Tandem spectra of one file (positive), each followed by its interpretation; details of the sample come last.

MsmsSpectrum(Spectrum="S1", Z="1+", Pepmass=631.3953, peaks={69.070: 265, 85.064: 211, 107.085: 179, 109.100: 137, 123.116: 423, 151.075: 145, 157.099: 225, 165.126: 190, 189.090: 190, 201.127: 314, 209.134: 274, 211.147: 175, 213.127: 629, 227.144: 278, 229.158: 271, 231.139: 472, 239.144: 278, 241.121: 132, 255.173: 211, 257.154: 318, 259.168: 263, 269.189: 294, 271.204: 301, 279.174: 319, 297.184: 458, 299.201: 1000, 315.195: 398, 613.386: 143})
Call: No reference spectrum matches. Ranked ion formulas (unconfirmed): C38H56NaO6+, score 0.09. Losses from the precursor: H2O to 613.386. Fragments with one fitting formula: 107.085 C8H11+, 69.070 C5H9+. tR 12.5 min.

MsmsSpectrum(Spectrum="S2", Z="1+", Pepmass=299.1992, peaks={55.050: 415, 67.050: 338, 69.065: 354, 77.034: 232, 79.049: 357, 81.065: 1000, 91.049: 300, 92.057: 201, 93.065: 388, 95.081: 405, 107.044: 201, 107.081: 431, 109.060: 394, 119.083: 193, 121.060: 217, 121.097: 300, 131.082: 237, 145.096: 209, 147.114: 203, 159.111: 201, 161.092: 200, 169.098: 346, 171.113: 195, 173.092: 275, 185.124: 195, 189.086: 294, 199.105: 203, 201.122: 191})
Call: Best ion formula, uncertain: C20H27O2+. Much of the strong signal is not assigned to this ion. tR 12.5 min.

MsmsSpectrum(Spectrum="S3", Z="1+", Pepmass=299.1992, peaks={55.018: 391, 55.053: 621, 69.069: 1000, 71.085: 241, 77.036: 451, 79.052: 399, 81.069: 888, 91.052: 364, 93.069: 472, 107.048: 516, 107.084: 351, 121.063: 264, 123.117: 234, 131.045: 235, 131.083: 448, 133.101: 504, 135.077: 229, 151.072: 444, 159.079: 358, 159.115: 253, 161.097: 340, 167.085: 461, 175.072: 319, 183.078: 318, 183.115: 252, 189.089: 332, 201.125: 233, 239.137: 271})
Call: Best ion formula, uncertain: C20H27O2+. tR 12.6 min.

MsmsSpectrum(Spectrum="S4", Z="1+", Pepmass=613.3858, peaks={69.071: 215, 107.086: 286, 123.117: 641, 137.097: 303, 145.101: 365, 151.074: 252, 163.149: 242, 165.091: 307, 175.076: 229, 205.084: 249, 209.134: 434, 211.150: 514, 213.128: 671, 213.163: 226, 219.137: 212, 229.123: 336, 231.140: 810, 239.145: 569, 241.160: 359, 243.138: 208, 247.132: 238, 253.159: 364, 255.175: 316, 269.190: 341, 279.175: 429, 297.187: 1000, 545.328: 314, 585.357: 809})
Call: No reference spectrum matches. No confident formula. Losses from the precursor: C2H4 to 585.357, C5H8 to 545.328. Fragments with one fitting formula: 145.101 C11H13+, 123.117 C9H15+, 107.086 C8H11+, 69.071 C5H9+. tR 12.5 min.

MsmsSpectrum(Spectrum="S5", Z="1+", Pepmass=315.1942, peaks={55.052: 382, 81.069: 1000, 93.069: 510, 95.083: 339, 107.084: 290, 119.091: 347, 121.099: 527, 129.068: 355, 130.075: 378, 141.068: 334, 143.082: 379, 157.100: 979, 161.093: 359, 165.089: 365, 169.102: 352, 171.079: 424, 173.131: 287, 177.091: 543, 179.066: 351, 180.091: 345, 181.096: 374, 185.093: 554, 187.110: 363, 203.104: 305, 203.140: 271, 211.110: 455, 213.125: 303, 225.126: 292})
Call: The ion is C20H27O3+. Much of the strong signal is not assigned to this ion. tR 12.6 min.

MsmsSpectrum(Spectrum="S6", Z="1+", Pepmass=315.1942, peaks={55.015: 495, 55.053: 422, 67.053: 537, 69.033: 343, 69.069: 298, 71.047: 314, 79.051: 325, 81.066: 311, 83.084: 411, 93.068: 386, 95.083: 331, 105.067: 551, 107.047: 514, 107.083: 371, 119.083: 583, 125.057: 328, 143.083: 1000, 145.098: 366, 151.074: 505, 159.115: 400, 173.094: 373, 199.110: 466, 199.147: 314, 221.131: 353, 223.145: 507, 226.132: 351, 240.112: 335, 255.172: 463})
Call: The ion is C20H27O3+. Much of the strong signal is not assigned to this ion. tR 12.5 min.

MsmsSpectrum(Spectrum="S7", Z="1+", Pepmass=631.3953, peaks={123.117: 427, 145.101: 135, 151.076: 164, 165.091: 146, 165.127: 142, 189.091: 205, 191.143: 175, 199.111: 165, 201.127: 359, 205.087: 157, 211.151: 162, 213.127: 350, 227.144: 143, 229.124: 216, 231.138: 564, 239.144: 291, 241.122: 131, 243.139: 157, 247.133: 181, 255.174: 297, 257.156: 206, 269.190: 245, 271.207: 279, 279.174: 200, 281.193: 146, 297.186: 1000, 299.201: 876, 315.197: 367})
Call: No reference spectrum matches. No confident formula. Fragments with one fitting formula: 165.127 C11H17O+, 151.076 C9H11O2+, 145.101 C11H13+, 123.117 C9H15+. tR 12.5 min.

MsmsSpectrum(Spectrum="S8", Z="1+", Pepmass=331.1891, peaks={57.069: (542, "C4H9+"), 65.038: (377, "C5H5+"), 69.070: (1000, "C5H9+"), 79.053: 400, 83.048: (545, "C5H7O+"), 85.064: 522, 93.070: (397, "C7H9+"), 97.028: (370, "C5H5O2+"), 107.084: 328, 119.086: (414, "C9H11+"), 123.043: 333, 123.080: (315, "C8H11O+"), 123.115: 308, 135.044: (364, "C8H7O2+"), 135.079: 387, 145.100: 451, 161.095: 443, 165.069: 305, 169.099: 371, 171.116: (481, "C13H15+"), 173.094: 319, 183.117: (713, "C14H15+"), 185.132: (403, "C14H17+"), 199.146: 350, 227.141: 583, 229.122: (578, "C15H17O2+"), 255.141: 310, 275.163: (780, "C17H23O3+ (C3H4O lost)")})
Call: Ion C20H27O4+, likely [M+H]+ of C20H26O4; structure open. Confidence 0.76. tR 12.6 min.
Possible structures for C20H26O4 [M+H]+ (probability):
  Jolkinolide B, CC1=C2C3OC34CCC3C(C)(C)CCCC3(C)C4C3OC23OC1=O: 0.13
  something else: 0.87

MsmsSpectrum(Spectrum="S9", Z="1+", Pepmass=331.1891, peaks={55.018: (721, "C3H3O+"), 55.055: (617, "C4H7+"), 57.034: (402, "C3H5O+"), 69.070: (831, "C5H9+"), 83.049: (795, "C5H7O+"), 91.053: (518, "C7H7+"), 95.086: (477, "C7H11+"), 105.070: (498, "C8H9+"), 107.084: 541, 119.085: (663, "C9H11+"), 123.044: (400, "C7H7O2+"), 123.079: 560, 133.102: (679, "C10H13+"), 143.085: (446, "C11H11+"), 155.083: 452, 159.117: (1000, "C12H15+"), 175.074: 394, 175.112: (880, "C12H15O+"), 182.110: 648, 186.073: 429, 199.147: 423, 201.091: (515, "C13H13O2+"), 211.112: (500, "C15H15O+"), 215.145: 603, 227.143: (513, "C16H19O+"), 237.126: 476, 253.157: 477, 275.163: (435, "C17H23O3+ (C3H4O lost)")})
Call: Ion C20H27O4+, likely [M+H]+ of C20H26O4; structure open. Confidence 0.83. tR 12.6 min.

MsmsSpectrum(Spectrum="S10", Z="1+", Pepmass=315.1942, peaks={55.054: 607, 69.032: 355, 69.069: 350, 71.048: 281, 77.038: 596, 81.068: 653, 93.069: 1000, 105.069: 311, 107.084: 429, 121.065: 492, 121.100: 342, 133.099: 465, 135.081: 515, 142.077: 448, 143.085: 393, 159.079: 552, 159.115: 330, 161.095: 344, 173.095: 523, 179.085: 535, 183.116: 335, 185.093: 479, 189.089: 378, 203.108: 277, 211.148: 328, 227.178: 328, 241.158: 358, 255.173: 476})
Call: The ion is C20H27O3+. tR 12.5 min.

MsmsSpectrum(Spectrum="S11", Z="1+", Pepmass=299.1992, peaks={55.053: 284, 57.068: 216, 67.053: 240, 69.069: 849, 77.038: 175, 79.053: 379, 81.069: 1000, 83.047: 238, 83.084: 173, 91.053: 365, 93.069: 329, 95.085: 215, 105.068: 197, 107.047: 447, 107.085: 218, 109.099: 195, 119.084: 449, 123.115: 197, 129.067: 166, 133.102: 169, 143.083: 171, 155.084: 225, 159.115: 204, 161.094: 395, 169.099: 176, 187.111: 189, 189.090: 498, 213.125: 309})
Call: The ion is C20H27O2+. A better scan would help confirm this. tR 12.5 min.

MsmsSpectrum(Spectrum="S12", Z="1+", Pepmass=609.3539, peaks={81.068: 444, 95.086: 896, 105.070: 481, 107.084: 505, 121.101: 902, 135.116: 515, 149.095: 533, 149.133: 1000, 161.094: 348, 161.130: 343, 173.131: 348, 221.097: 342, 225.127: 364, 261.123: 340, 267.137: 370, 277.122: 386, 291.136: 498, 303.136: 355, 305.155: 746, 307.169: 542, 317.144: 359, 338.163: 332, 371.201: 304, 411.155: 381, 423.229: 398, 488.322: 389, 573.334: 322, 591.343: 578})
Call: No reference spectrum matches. No confident formula. Losses from the precursor: 2 H2O to 573.334. Fragments with one fitting formula: 149.133 C11H17+, 105.070 C8H9+, 95.086 C7H11+. tR 12.6 min.

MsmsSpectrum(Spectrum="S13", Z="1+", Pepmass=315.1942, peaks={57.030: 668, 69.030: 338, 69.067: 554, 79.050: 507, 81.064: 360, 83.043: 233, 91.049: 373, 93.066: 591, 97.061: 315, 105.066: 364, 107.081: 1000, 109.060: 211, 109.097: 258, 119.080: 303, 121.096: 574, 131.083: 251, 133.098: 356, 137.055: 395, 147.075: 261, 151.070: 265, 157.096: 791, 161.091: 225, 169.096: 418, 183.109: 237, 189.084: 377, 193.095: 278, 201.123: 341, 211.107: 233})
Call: The ion is C20H27O3+. Much of the strong signal is not assigned to this ion. tR 12.5 min.

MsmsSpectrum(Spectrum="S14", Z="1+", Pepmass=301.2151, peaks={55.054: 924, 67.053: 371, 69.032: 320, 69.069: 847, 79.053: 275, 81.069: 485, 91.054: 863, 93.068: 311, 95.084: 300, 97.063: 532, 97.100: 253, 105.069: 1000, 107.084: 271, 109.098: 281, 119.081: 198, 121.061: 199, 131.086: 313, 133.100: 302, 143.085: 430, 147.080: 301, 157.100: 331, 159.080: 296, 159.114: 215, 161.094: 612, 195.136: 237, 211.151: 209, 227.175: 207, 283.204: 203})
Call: The ion is C20H29O2+. tR 12.6 min.

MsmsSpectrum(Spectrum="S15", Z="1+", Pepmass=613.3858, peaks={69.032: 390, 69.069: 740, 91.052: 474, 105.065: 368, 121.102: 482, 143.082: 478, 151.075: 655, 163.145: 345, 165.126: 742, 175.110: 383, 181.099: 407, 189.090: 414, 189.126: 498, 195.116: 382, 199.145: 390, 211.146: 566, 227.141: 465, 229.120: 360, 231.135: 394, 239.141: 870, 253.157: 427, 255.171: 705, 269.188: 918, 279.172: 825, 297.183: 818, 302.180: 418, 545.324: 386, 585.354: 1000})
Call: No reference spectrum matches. No confident formula. Losses from the precursor: C5H8 to 545.324. Fragments with one fitting formula: 69.069 C5H9+. tR 12.6 min.

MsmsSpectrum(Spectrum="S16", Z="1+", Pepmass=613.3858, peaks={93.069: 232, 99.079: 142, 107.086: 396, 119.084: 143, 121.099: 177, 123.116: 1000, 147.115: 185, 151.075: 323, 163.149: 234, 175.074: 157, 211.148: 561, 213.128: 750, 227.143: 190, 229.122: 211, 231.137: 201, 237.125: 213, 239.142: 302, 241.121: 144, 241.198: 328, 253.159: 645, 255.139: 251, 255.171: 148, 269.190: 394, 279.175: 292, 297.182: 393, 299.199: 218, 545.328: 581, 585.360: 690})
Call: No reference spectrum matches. No confident formula. Losses from the precursor: C5H8 to 545.328. Fragments with one fitting formula: 163.149 C12H19+, 107.086 C8H11+. tR 12.5 min.

MsmsSpectrum(Spectrum="S17", Z="1+", Pepmass=331.1891, peaks={67.054: (400, "C5H7+"), 69.069: (1000, "C5H9+"), 81.070: (458, "C6H9+"), 91.054: (425, "C7H7+"), 93.070: (271, "C7H9+"), 95.048: 486, 95.085: (320, "C7H11+"), 105.069: (330, "C8H9+"), 121.064: (300, "C8H9O+"), 123.044: (409, "C7H7O2+"), 143.085: (394, "C11H11+"), 155.082: 336, 157.101: (353, "C12H13+"), 159.117: (320, "C12H15+"), 161.095: 288, 165.055: (343, "C9H9O3+"), 173.093: 279, 175.074: 369, 179.079: 305, 187.112: (372, "C13H15O+"), 194.107: 576, 196.125: (291, "C15H16+•"), 207.119: 379, 211.111: (412, "C15H15O+"), 211.147: 316, 219.065: (293, "C12H11O4+"), 227.143: (481, "C16H19O+"), 275.163: (265, "C17H23O3+ (C3H4O lost)")})
Call: Ion C20H27O4+, likely [M+H]+ of C20H26O4; structure open. Confidence 0.83. tR 12.6 min.

MsmsSpectrum(Spectrum="S18", Z="1+", Pepmass=643.3594, peaks={69.069: (325, "C5H9+"), 71.086: (307, "C5H11+"), 95.085: (568, "C7H11+"), 105.071: (338, "C8H9+"), 109.027: 552, 109.101: (473, "C8H13+"), 119.085: (401, "C9H11+"), 121.062: 297, 137.095: (1000, "C9H13O+"), 139.076: (511, "C8H11O2+"), 149.095: (368, "C10H13O+"), 173.132: (385, "C13H17+"), 175.076: (449, "C11H11O2+"), 187.113: 389, 189.127: (523, "C13H17O+"), 199.146: 478, 213.090: (447, "C14H13O2+"), 215.107: (392, "C14H15O2+"), 238.100: (377, "C16H14O2+•"), 239.106: (326, "C16H15O2+"), 257.152: 316, 297.185: (516, "C20H25O2+"), 303.159: (337, "C18H23O4+"), 311.165: (359, "C20H23O3+"), 313.180: (547, "C20H25O3+"), 433.213: 384, 563.306: 390, 643.355: 298})
Call: Best ion formula, uncertain: C40H51O7+. This ion alone may not settle the call. Confidence 0.51. tR 12.6 min.

MsmsSpectrum(Spectrum="S19", Z="1+", Pepmass=331.1891, peaks={55.054: (463, "C4H7+"), 57.071: (229, "C4H9+"), 67.055: (339, "C5H7+"), 69.070: (1000, "C5H9+"), 83.050: (346, "C5H7O+"), 95.088: 295, 97.028: (217, "C5H5O2+"), 105.071: 415, 107.086: (270, "C8H11+"), 109.066: (208, "C7H9O+"), 123.043: (197, "C7H7O2+"), 123.117: (209, "C9H15+"), 129.071: (377, "C10H9+"), 137.060: (277, "C8H9O2+"), 143.084: 184, 145.102: (283, "C11H13+"), 159.118: (372, "C12H15+"), 165.070: (189, "C13H9+"), 169.101: (196, "C13H13+"), 173.096: (362, "C12H13O+"), 175.112: (178, "C12H15O+"), 197.098: 391, 199.147: (266, "C15H19+"), 209.133: (546, "C16H17+"), 211.112: (272, "C15H15O+"), 224.119: (226, "C16H16O+•"), 237.126: (258, "C17H17O+ (C3H10O3 lost)"), 255.139: (281, "C17H19O2+ (C3H8O2 lost)")})
Call: Ion C20H27O4+, likely [M+H]+ of C20H26O4; structure open. Confidence 0.83. tR 12.6 min.

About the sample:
Organism: Sandwithia guyanensis
MS platform: 6520 Quadrupole Time-of-Flight LC/MS
Preparation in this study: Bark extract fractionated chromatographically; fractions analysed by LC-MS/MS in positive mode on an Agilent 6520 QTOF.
Material: bark
Fraction: F6
Project: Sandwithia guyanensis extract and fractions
Keywords: Sandwithia, Euphorbiaceae
